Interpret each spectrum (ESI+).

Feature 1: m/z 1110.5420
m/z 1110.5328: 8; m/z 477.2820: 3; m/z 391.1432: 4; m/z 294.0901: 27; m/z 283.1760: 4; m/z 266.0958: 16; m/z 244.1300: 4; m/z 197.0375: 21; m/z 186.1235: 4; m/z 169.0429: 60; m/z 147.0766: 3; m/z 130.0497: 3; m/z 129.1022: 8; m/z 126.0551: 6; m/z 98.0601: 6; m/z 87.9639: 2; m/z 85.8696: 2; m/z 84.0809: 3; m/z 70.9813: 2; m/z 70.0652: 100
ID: By mass alone: 129.1022 C6H13N2O+, 126.0551 C6H8NO2+, 98.0601 C5H8NO+, 70.0652 C4H8N+. Often a marker: 70.0652 (proline immonium); isomers are possible. It comes off at 3.7 min.

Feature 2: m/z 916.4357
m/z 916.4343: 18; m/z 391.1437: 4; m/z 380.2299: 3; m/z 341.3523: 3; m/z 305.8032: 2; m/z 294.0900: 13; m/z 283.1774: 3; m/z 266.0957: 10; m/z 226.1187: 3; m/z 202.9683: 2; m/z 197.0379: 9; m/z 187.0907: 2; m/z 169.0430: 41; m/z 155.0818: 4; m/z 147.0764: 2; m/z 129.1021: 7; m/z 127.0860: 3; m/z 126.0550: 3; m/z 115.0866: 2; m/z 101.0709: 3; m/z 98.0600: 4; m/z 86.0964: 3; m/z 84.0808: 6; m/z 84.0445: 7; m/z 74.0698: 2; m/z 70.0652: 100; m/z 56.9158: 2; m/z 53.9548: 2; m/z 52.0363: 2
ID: By mass alone: 129.1021 C6H13N2O+, 84.0808 C5H10N+, 84.0445 C4H6NO+, 70.0652 C4H8N+. Often a marker: 70.0652 (proline immonium); isomers are possible. It comes off at 3.6 min.

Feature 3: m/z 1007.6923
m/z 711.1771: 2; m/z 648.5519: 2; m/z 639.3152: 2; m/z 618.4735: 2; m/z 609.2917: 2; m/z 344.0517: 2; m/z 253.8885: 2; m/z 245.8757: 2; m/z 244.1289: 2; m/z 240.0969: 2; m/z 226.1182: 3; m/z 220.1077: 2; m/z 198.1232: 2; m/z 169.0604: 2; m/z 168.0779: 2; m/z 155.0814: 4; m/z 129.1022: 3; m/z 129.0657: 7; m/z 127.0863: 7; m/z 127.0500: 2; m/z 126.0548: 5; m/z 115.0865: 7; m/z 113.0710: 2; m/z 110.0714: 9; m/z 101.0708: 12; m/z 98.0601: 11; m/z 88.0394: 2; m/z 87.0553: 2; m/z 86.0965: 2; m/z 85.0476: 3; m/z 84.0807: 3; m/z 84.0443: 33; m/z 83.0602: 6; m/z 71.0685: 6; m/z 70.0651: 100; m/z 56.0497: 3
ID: By mass alone: 129.0657 C5H9N2O2+, 115.0865 C5H11N2O+, 110.0714 C5H8N3+, 101.0708 C4H9N2O+, 98.0601 C5H8NO+, 84.0443 C4H6NO+, 83.0602 C4H7N2+, 70.0651 C4H8N+. Often a marker: 84.0443 (glutamate or glutamine fragment), 70.0651 (proline immonium); isomers are possible. It comes off at 3.5 min.

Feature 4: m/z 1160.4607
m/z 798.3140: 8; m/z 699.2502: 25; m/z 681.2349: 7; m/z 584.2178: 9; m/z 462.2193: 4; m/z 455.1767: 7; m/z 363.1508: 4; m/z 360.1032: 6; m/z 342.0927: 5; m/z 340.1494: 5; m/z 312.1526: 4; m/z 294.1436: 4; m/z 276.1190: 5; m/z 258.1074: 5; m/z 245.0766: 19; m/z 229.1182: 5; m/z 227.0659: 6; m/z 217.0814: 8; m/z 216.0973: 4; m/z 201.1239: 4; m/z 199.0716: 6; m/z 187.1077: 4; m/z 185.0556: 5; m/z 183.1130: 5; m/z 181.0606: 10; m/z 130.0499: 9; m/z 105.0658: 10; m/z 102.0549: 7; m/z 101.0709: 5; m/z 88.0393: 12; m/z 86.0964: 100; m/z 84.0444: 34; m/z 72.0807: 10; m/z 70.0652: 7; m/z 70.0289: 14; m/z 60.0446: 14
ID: By mass alone: 130.0499 C5H8NO3+, 105.0658 C3H9N2O2+, 102.0549 C4H8NO2+, 101.0709 C4H9N2O+, 88.0393 C3H6NO2+, 86.0964 C5H12N+, 84.0444 C4H6NO+, 72.0807 C4H10N+, 70.0652 C4H8N+, 70.0289 C3H4NO+, 60.0446 C2H6NO+. Often a marker: 86.0964 (leucine or isoleucine immonium), 84.0444 (glutamate or glutamine fragment); isomers are possible. It comes off at 3.8 min.

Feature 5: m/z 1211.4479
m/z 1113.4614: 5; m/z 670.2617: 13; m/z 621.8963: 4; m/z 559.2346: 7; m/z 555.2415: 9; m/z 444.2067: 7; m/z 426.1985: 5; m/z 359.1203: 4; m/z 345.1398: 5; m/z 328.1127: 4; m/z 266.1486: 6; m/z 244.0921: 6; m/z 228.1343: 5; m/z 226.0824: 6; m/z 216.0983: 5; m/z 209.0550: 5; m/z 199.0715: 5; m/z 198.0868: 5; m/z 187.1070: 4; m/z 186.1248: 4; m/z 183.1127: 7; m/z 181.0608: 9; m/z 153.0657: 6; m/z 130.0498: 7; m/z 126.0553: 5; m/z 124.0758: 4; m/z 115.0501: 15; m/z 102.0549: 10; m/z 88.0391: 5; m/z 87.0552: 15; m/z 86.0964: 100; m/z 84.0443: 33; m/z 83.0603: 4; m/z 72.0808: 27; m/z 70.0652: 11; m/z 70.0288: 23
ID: By mass alone: 153.0657 C7H9N2O2+, 130.0498 C5H8NO3+, 126.0553 C6H8NO2+, 115.0501 C4H7N2O2+, 102.0549 C4H8NO2+, 88.0391 C3H6NO2+, 87.0552 C3H7N2O+, 86.0964 C5H12N+, 84.0443 C4H6NO+, 72.0808 C4H10N+, 70.0652 C4H8N+, 70.0288 C3H4NO+. Often a marker: 86.0964 (leucine or isoleucine immonium), 84.0443 (glutamate or glutamine fragment); isomers are possible. It comes off at 3.6 min.

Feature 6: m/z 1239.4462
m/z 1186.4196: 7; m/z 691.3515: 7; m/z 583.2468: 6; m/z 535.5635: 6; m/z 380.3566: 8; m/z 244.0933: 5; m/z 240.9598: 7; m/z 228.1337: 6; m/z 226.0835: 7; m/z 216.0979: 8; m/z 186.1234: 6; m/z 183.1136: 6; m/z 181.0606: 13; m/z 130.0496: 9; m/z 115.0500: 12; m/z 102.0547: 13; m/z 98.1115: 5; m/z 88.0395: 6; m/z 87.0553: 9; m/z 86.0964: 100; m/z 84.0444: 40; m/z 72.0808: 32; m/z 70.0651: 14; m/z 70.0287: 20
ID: By mass alone: 130.0496 C5H8NO3+, 115.0500 C4H7N2O2+, 102.0547 C4H8NO2+, 88.0395 C3H6NO2+, 87.0553 C3H7N2O+, 86.0964 C5H12N+, 84.0444 C4H6NO+, 72.0808 C4H10N+, 70.0651 C4H8N+, 70.0287 C3H4NO+. Often a marker: 86.0964 (leucine or isoleucine immonium), 84.0444 (glutamate or glutamine fragment); isomers are possible. It comes off at 3.6 min.

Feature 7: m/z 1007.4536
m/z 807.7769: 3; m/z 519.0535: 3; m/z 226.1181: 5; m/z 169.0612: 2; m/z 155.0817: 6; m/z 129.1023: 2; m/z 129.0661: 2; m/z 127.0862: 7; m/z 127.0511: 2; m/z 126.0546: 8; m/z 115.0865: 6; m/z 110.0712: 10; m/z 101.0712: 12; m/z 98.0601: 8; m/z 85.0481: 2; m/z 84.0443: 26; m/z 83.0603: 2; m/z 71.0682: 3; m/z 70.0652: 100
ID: By mass alone: 155.0817 C7H11N2O2+, 115.0865 C5H11N2O+, 110.0712 C5H8N3+, 101.0712 C4H9N2O+, 98.0601 C5H8NO+, 84.0443 C4H6NO+, 70.0652 C4H8N+. Often a marker: 84.0443 (glutamate or glutamine fragment), 70.0652 (proline immonium); isomers are possible. It comes off at 3.5 min.

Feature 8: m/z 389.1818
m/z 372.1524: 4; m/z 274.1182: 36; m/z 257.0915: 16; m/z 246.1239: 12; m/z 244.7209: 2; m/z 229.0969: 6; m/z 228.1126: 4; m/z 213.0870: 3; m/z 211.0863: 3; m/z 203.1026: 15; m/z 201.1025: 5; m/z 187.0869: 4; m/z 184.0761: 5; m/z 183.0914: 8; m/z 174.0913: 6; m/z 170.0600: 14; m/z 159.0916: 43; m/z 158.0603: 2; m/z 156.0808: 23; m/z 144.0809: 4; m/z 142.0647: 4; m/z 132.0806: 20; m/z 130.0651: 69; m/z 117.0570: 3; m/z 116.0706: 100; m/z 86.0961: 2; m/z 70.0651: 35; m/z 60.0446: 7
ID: [M+H]+ of C19H24N4O5; probably NC(Cc1c[nH]c2ccccc12)C(=O)NC(CO)C(=O)N1CCCC1C(=O)O or a near isomer. Confidence 0.76. It comes off at 3.6 min.
Possible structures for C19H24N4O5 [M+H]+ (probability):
76% NC(Cc1c[nH]c2ccccc12)C(=O)NC(CO)C(=O)N1CCCC1C(=O)O
24% none of these
Assigned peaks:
60.0446 C2H6NO+
70.0651 C4H8N+
116.0706 C5H10NO2+
130.0651 C9H8N+
132.0806 C9H10N+
156.0808 C11H10N+
159.0916 C10H11N2+
170.0600 C11H8NO+
174.0913 C11H12NO+
183.0914 C12H11N2+
184.0761 C12H10NO+
187.0869 C11H11N2O+
201.1025 C12H13N2O+ (C7H12N2O4 lost)
203.1026 C8H15N2O4+ (C11H10N2O lost)
229.0969 C13H13N2O2+ (C6H12N2O3 lost)
246.1239 C13H16N3O2+ (C6H9NO3 lost)
257.0915 C14H13N2O3+ (C5H12N2O2 lost)
274.1182 C14H16N3O3+ (C5H9NO2 lost)

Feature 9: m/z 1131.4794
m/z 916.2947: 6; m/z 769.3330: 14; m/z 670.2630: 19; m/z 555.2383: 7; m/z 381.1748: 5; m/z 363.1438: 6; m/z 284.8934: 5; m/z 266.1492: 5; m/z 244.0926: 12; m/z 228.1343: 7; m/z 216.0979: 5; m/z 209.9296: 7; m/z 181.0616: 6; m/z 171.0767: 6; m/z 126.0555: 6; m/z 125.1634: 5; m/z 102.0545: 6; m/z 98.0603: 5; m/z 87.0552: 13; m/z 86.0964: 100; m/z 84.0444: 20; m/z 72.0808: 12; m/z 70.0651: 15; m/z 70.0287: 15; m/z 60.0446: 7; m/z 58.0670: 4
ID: By mass alone: 171.0767 C7H11N2O3+, 126.0555 C6H8NO2+, 102.0545 C4H8NO2+, 87.0552 C3H7N2O+, 86.0964 C5H12N+, 84.0444 C4H6NO+, 72.0808 C4H10N+, 70.0651 C4H8N+, 70.0287 C3H4NO+, 60.0446 C2H6NO+. Often a marker: 86.0964 (leucine or isoleucine immonium), 84.0444 (glutamate or glutamine fragment), 70.0651 (proline immonium); isomers are possible. It comes off at 3.7 min.

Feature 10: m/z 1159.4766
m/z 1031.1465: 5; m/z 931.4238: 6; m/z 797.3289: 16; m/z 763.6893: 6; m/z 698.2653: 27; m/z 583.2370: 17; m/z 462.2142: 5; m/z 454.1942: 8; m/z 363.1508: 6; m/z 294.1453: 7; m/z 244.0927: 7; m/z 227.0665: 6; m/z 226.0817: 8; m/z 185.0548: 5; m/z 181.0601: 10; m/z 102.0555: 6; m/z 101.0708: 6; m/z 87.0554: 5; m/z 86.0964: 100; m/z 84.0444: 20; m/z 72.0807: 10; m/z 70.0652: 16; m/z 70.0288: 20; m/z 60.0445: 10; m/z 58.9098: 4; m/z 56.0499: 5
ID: By mass alone: 102.0555 C4H8NO2+, 101.0708 C4H9N2O+, 87.0554 C3H7N2O+, 86.0964 C5H12N+, 84.0444 C4H6NO+, 72.0807 C4H10N+, 70.0652 C4H8N+, 70.0288 C3H4NO+, 60.0445 C2H6NO+. Often a marker: 86.0964 (leucine or isoleucine immonium), 84.0444 (glutamate or glutamine fragment), 70.0652 (proline immonium); isomers are possible. It comes off at 3.7 min.

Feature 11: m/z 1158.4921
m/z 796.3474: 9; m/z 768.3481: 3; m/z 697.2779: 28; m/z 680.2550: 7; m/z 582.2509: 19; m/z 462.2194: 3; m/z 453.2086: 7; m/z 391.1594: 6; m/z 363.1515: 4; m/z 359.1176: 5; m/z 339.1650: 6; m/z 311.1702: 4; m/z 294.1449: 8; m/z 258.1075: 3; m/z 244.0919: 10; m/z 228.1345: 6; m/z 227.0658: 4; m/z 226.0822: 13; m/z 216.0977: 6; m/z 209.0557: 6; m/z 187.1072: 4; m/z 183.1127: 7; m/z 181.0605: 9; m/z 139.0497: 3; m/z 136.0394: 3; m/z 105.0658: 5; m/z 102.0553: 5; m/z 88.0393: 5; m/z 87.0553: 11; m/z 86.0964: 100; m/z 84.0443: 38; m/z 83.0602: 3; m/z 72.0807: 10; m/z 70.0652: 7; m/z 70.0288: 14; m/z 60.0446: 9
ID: By mass alone: 105.0658 C3H9N2O2+, 87.0553 C3H7N2O+, 86.0964 C5H12N+, 84.0443 C4H6NO+, 72.0807 C4H10N+, 70.0652 C4H8N+, 70.0288 C3H4NO+, 60.0446 C2H6NO+. Often a marker: 86.0964 (leucine or isoleucine immonium), 84.0443 (glutamate or glutamine fragment); isomers are possible. It comes off at 3.7 min.

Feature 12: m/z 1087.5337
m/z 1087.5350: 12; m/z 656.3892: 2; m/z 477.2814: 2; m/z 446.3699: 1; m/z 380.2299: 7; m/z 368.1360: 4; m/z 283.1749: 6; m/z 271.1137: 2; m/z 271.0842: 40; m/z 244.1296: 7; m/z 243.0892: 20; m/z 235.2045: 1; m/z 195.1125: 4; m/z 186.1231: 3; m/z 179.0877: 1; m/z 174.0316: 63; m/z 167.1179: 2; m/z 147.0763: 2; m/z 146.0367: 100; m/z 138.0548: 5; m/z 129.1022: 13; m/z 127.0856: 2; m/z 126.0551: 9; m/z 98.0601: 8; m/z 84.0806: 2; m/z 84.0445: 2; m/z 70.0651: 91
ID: By mass alone: 129.1022 C6H13N2O+, 126.0551 C6H8NO2+, 98.0601 C5H8NO+, 70.0651 C4H8N+. Often a marker: 70.0651 (proline immonium); isomers are possible. It comes off at 3.7 min.

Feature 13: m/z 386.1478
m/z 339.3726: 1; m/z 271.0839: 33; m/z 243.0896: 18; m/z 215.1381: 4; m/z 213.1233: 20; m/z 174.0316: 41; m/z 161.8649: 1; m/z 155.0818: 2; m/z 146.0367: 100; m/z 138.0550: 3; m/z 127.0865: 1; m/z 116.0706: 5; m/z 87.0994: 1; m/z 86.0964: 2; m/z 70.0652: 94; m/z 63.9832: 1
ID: By mass alone: 70.0652 C4H8N+. Often a marker: 70.0652 (proline immonium); isomers are possible. Candidate ion formulas, none certain: C17H25ClN3O5+ 0.08. It comes off at 3.7 min.

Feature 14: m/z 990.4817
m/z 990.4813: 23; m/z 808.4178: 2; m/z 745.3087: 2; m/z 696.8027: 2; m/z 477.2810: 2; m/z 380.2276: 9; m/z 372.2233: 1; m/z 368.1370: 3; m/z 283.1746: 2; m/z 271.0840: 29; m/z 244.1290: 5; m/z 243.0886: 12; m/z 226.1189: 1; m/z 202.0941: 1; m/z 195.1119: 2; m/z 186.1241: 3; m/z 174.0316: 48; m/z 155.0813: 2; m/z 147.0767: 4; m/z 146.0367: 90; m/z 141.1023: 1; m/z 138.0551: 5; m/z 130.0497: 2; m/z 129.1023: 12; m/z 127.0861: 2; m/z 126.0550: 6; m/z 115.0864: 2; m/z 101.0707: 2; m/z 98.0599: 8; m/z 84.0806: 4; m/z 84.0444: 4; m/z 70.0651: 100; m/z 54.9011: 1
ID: By mass alone: 138.0551 C7H8NO2+, 129.1023 C6H13N2O+, 126.0550 C6H8NO2+, 98.0599 C5H8NO+, 70.0651 C4H8N+. Often a marker: 70.0651 (proline immonium); isomers are possible. It comes off at 3.6 min.

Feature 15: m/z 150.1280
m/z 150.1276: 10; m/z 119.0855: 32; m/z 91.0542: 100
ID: Composition C10H16N+; not identified further. Class: Benzene and substituted derivatives. Confidence 1.00. It comes off at 3.8 min.
Assigned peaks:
91.0542 C7H7+ (C3H9N lost)
119.0855 C9H11+ (CH5N lost)
150.1276 C10H16N+ precursor

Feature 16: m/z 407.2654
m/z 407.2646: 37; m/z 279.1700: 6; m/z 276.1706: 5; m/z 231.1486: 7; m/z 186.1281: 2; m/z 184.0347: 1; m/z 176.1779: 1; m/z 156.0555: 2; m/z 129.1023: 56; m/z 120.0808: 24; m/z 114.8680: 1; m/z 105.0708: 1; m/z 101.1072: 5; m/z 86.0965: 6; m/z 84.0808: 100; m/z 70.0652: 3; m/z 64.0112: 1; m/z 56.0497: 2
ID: Tentatively Lys-Phe-Leu, CC(C)CC(NC(=O)C(Cc1ccccc1)NC(=O)C(N)CCCCN)C(=O)O or a related isomer (C21H34N4O4, [M+H]+). Class: Polypeptides. Confidence 0.53. It comes off at 3.7 min.
Possible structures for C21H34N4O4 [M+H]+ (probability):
8% Lys-Phe-Leu, CC(C)CC(NC(=O)C(Cc1ccccc1)NC(=O)C(N)CCCCN)C(=O)O
5% Lys-Phe-Ile, CCC(C)C(NC(=O)C(Cc1ccccc1)NC(=O)C(N)CCCCN)C(=O)O
87% none of these
Assigned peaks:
84.0808 C5H10N+
86.0965 C5H12N+
101.1072 C5H13N2+
120.0808 C8H10N+
129.1023 C6H13N2O+
231.1486 C14H19N2O+ (C7H16N2O3 lost)
276.1706 C15H22N3O2+ (C6H13NO2 lost)
279.1700 C15H23N2O3+ (C6H12N2O lost)
407.2646 C21H35N4O4+ precursor

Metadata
Organism: Homo sapiens
MS platform: Q Exactive
Run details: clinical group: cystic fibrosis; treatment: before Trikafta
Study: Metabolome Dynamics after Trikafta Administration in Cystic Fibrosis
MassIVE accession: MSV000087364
